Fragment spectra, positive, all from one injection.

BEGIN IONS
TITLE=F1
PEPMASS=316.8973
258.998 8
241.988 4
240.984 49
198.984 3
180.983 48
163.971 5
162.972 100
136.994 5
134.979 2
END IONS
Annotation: Reads as inorganic or metal-containing ion. RT = 623 s

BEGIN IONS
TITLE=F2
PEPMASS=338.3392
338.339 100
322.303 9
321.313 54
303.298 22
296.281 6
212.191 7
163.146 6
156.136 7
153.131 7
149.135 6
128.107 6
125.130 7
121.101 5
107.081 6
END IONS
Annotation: Tentatively the lipid FA 22:1 amide (C22H43NO, [M+H]+). RT = 586 s

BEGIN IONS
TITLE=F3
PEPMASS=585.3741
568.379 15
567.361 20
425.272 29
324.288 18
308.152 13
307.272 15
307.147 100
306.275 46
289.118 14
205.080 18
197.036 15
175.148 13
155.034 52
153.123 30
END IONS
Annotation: Losses from the precursor: H2O to 567.361. RT = 509 s

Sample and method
Organism listed for the study: Fungi
Instrument: maXis
Study design: A collection of fungal isolates from varied environments profiled by LC-MS on a maXis instrument for the GNPS platform.
Sample metadata: method: maXis
Dataset: Fungi Collection
